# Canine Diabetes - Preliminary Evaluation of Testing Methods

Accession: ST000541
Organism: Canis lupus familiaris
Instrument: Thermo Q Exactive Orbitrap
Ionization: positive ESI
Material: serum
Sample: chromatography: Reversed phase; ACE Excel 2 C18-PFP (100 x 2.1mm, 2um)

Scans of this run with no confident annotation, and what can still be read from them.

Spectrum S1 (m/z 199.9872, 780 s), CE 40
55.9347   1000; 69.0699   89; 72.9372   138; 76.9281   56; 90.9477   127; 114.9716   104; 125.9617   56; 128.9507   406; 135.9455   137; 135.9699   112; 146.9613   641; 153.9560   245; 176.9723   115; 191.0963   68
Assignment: Reads as inorganic or metal-containing ion.

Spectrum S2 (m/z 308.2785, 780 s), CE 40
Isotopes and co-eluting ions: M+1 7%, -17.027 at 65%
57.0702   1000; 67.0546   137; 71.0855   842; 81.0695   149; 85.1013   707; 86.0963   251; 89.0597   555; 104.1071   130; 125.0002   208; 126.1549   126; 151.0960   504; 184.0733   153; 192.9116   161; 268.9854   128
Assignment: Ion formula C16H38NO4+; adduct and structure open. Likely class: Organooxygen compounds. This scan alone may not settle the call.
Annotated peaks: 151.0960 C6H15O4+ (loss of C10H23N); 85.1013 C6H13+; 81.0695 C6H9+; 71.0855 C5H11+; 67.0546 C5H7+; 57.0702 C4H9+

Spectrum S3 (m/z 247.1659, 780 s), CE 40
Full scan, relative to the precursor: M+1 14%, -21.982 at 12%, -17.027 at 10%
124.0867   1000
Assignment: Tentative composition C12H19N6+.
Annotated peaks: 124.0867 C6H10N3+ (loss of C6H9N3)

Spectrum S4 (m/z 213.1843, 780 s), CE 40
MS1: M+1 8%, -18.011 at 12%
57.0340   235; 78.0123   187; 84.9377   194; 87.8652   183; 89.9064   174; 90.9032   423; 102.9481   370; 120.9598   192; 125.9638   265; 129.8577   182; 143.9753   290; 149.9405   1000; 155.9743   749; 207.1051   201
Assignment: Reads as inorganic or metal-containing ion.

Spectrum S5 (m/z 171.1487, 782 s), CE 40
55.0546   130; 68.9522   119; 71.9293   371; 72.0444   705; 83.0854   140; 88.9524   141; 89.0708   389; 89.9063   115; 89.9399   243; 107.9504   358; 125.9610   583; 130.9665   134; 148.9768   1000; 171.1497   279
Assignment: Tentative composition C9H19N2O+. Much of the strong signal is not assigned to this ion.

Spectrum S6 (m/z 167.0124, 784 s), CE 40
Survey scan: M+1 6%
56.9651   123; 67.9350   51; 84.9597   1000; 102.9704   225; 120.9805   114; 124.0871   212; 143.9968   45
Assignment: Reads as inorganic or metal-containing ion.

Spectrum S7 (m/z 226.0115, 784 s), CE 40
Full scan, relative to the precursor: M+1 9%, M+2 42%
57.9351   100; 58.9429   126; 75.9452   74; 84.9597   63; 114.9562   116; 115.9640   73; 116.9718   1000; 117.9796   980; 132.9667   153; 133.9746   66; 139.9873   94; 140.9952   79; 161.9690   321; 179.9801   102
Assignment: Reads as inorganic or metal-containing ion.

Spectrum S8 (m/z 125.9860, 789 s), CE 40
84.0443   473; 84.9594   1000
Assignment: Reads as inorganic or metal-containing ion. This scan alone may not settle the call.

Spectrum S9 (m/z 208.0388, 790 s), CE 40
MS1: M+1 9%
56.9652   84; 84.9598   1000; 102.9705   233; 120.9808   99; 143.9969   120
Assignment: Reads as inorganic or metal-containing ion.

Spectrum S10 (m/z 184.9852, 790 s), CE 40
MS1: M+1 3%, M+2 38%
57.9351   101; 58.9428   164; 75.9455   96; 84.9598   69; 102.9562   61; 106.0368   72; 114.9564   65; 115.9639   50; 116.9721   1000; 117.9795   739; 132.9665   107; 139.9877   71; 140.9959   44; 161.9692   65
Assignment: Reads as inorganic or metal-containing ion.

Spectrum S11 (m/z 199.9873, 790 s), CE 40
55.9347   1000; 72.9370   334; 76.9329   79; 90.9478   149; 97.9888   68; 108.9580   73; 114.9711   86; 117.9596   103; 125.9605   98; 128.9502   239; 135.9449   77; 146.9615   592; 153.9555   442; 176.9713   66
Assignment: Reads as inorganic or metal-containing ion.

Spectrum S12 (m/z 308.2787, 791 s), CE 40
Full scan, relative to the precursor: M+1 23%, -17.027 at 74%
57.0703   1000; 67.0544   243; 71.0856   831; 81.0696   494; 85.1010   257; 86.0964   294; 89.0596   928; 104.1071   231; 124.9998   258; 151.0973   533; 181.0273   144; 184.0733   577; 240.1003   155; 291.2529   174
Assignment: Neutral losses: NH3 to 291.2529.

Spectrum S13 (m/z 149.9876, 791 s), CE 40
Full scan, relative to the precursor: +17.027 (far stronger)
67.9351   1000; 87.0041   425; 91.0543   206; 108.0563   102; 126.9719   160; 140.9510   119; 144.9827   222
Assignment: Reads as inorganic or metal-containing ion.

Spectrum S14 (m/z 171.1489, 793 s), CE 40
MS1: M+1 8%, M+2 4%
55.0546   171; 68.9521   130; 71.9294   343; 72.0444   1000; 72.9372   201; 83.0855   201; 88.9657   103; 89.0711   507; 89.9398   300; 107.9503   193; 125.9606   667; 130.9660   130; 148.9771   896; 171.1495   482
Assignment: Tentatively 3-Cyclohexyl-1,1-dimethylurea, CN(C)C(=O)NC1CCCCC1 or a related isomer (C9H18N2O, [M+H]+). Much of the strong signal is not assigned to this ion.

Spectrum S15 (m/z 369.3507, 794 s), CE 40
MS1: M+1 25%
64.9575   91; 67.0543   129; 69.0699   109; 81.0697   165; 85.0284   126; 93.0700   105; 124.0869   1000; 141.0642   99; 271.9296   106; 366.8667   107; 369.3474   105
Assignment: Ion formula C27H45+; adduct and structure open. This scan alone may not settle the call. Much of the strong signal is not assigned to this ion.
